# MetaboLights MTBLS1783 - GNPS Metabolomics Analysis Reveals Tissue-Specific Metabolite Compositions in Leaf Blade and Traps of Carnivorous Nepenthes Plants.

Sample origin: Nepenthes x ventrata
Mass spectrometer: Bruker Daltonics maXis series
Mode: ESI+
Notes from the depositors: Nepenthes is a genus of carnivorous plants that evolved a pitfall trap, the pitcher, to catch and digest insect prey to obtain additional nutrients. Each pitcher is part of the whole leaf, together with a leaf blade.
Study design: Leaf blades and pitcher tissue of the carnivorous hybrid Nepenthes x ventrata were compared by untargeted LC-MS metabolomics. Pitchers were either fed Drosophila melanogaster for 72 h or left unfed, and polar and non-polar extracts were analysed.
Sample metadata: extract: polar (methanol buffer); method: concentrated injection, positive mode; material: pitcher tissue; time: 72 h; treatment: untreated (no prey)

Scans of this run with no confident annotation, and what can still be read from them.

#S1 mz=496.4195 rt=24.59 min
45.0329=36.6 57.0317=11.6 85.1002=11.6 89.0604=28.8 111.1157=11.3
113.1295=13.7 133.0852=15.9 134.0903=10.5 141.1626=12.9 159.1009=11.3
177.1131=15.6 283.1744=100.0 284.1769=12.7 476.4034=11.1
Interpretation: Tentative composition C26H58NO7+. (p = 0.58).
Assigned peaks: 283.1744 C12H27O7+; 159.1009 C8H15O3+; 141.1626 C10H21+; 111.1157 C8H15+; 85.1002 C6H13+; 45.0329 C2H5O+
Candidates for C26H54O7 [M+NH4]+, with the chance of each: 3,6,9,12,15,18-Hexaoxadotriacontan-1-ol, CCCCCCCCCCCCCCOCCOCCOCCOCCOCCOCCO 0.38; other 0.62

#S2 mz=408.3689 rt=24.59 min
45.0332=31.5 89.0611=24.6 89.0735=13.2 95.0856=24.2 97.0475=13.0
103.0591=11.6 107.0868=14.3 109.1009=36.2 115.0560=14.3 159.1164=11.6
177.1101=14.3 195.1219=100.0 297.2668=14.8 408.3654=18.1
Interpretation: Tentative composition C22H50NO5+. A better scan would help confirm this. (p = 0.72).
Assigned peaks: 408.3654 precursor; 195.1219 C8H19O5+; 159.1164 C12H15+; 109.1009 C8H13+; 95.0856 C7H11+; 45.0332 C2H5O+
Candidates for C22H46O5 [M+NH4]+, with the chance of each: 2-[2-[2-(2-tetradecoxyethoxy)ethoxy]ethoxy]ethanol, CCCCCCCCCCCCCCOCCOCCOCCOCCO 0.29; other 0.71

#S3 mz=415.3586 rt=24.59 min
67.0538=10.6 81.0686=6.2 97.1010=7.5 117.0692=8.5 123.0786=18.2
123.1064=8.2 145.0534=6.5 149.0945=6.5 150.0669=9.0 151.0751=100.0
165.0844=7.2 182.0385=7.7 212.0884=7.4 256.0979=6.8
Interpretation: Small ions: 117.0692 C9H9+, 97.1010 C7H13+, 67.0538 C5H7+. Formula: undetermined. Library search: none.

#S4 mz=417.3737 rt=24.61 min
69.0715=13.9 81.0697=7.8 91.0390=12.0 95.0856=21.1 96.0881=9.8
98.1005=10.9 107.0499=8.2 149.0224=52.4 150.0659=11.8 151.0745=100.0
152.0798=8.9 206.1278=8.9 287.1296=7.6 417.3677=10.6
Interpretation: Small ions: 95.0856 C7H11+, 91.0390 C3H7O3+, 81.0697 C6H9+. Formula: undetermined. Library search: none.

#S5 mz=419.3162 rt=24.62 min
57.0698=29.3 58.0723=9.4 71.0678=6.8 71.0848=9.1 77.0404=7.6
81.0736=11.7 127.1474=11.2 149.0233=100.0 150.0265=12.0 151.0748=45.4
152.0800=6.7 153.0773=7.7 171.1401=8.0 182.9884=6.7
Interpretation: Ion formula C26H43O4+; adduct and structure open. Likely class: Benzene and substituted derivatives. A better scan would help confirm this. (p = 0.96).
Assigned peaks: 151.0748 C9H11O2+; 149.0233 C8H5O3+; 127.1474 C9H19+; 71.0848 C5H11+; 57.0698 C4H9+
Candidates for C26H42O4 [M+H]+, with the chance of each: Diisononyl phthalate, CC(C)CCCCCCOC(=O)c1ccccc1C(=O)OCCCCCCC(C)C 0.23; bis(4,5-dimethylheptyl) benzene-1,2-dicarboxylate, CCC(C)C(C)CCCOC(=O)c1ccccc1C(=O)OCCCC(C)C(C)CC 0.05; Octyl decyl phthalate, CCCCCCCCCCOC(=O)c1ccccc1C(=O)OCCCCCCCC 0.03; other 0.69

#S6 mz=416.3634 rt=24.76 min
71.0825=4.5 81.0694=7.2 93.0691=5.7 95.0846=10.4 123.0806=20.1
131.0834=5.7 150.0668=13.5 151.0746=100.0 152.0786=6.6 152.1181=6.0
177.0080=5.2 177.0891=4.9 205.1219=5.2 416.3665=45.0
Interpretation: Small ions: 123.0806 C8H11O+, 95.0846 C7H11+, 93.0691 C7H9+, 81.0694 C6H9+. Tentative formulas, best first: C24H51NO2P+ (score 0.09, explains 54%). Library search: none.

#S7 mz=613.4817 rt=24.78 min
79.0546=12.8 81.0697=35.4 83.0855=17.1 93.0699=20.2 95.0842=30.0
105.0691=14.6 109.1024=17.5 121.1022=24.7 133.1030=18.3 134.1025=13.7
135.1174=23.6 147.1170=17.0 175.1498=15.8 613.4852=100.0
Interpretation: Small ions: 147.1170 C11H15+, 135.1174 C10H15+, 105.0691 C8H9+, 93.0699 C7H9+, 83.0855 C6H11+, 81.0697 C6H9+, 79.0546 C6H7+. Formula: undetermined. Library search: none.

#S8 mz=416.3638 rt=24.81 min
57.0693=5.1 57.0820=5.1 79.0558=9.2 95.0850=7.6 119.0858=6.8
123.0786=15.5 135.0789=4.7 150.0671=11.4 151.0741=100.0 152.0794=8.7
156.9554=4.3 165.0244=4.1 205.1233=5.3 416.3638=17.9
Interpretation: Small ions: 119.0858 C9H11+, 95.0850 C7H11+, 57.0693 C4H9+. Tentative formulas, best first: C24H51NO2P+ (score 0.09, explains 41%). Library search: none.
